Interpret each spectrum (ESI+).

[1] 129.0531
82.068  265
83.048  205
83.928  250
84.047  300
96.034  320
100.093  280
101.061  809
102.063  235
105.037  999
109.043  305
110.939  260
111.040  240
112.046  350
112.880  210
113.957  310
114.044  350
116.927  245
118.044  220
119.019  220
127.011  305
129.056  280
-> Ion formula C6H9O3+; adduct and structure open. A better scan would help confirm this. Much of the strong signal is not assigned to this ion. tR 1.2 min.

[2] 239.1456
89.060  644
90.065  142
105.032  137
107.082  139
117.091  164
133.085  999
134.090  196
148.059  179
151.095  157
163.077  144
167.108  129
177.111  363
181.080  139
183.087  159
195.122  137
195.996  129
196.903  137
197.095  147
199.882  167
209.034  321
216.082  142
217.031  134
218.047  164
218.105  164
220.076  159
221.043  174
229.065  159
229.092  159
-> Ion formula probably C10H23O6+. A better scan would help confirm this. tR 1.9 min.

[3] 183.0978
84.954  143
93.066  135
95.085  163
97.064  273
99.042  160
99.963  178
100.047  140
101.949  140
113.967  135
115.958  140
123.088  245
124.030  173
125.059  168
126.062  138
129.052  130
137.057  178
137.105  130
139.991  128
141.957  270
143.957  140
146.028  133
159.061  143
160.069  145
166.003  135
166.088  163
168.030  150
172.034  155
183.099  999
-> Ion formula probably C6H11N6O+. The call may need more than this one scan. Much of the strong signal is not assigned to this ion. tR 2.0 min.

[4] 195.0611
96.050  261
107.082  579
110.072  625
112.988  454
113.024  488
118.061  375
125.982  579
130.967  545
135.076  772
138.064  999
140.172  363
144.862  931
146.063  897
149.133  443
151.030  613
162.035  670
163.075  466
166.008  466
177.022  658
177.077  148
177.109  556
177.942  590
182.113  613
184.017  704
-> Ion formula probably C8H12NaO4+. This ion alone may not settle the call. tR 2.0 min.

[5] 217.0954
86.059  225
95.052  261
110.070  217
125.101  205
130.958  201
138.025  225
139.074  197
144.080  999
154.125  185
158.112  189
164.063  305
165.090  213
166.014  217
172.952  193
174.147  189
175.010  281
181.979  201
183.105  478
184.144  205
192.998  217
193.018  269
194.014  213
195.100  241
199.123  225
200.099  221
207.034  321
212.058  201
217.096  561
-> Ion formula probably C12H13N2O2+. A better scan would help confirm this. Much of the strong signal is not assigned to this ion. tR 2.1 min.

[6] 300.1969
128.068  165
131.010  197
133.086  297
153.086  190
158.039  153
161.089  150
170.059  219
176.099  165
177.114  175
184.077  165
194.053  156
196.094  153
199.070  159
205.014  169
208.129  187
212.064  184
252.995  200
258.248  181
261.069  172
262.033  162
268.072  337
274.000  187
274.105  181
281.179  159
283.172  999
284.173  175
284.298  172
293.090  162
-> Ion formula probably C19H26NO2+. Much of the strong signal is not assigned to this ion. tR 2.1 min.

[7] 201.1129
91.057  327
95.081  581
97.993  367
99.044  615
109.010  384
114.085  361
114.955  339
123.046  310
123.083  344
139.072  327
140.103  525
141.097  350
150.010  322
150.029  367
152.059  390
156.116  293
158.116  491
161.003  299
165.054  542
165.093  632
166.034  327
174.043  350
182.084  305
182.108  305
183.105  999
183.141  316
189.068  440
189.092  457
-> Ion formula probably C10H17O4+. This ion alone may not settle the call. Much of the strong signal is not assigned to this ion. tR 2.1 min.

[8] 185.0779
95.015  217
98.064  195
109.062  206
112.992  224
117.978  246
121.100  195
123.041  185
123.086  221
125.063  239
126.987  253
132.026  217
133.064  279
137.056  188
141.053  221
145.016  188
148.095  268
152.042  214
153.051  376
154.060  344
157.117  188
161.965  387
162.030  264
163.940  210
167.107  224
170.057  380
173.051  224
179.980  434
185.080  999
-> Ion formula probably C9H13O4+. A better scan would help confirm this. Much of the strong signal is not assigned to this ion. tR 2.3 min.

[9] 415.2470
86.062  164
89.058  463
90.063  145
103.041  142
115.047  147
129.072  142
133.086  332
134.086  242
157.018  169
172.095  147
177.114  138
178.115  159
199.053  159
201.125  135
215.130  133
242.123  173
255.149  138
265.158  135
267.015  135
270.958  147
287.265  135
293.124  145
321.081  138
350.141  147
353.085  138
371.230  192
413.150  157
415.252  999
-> Ion formula probably C18H39O10+. A better scan would help confirm this. Much of the strong signal is not assigned to this ion. tR 2.4 min.

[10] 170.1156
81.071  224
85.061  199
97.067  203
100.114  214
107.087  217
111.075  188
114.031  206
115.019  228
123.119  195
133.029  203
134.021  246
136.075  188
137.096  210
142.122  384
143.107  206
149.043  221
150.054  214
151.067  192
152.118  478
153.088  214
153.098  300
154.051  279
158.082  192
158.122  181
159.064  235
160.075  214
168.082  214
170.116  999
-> Ion formula probably C9H16NO2+. A better scan would help confirm this. Much of the strong signal is not assigned to this ion. tR 2.6 min.

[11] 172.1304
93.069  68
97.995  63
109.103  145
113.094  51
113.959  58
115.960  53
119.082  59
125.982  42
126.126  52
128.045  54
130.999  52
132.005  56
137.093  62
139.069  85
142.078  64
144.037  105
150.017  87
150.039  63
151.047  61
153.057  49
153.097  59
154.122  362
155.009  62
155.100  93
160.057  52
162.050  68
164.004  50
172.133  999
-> Ion formula C9H18NO2+; adduct and structure open. A better scan would help confirm this. tR 2.7 min.

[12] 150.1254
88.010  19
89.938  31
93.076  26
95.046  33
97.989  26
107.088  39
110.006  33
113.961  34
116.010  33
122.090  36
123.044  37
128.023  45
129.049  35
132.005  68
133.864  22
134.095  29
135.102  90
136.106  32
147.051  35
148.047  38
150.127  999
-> Ion formula probably C10H16N+. A better scan would help confirm this. tR 2.7 min.

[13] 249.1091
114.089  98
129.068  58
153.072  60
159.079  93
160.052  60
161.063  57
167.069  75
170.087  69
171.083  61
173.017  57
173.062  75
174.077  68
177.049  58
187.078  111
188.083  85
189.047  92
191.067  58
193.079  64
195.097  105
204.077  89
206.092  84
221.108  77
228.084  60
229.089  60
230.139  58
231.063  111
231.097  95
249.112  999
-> Ion formula probably C14H17O4+. A better scan would help confirm this. tR 2.8 min.

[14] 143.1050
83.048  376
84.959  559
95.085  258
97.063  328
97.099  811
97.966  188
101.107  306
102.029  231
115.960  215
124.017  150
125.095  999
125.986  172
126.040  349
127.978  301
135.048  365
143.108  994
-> Ion formula C8H15O2+; adduct and structure open. A better scan would help confirm this. tR 2.8 min.

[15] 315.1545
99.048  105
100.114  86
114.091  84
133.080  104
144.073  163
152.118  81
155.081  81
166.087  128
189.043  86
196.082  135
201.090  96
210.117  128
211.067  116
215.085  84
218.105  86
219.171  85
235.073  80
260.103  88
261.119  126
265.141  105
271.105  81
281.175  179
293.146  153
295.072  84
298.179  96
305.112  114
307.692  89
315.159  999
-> Ion formula probably C19H23O4+. A better scan would help confirm this. Much of the strong signal is not assigned to this ion. tR 2.9 min.

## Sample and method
Species: Homo sapiens
Acquired on: maXis
Run details: extract: ethanol-water (1:1); method: maXis Impact, ESI positive; time: 4 months after first collection (Time2); material: hand skin swab
Project: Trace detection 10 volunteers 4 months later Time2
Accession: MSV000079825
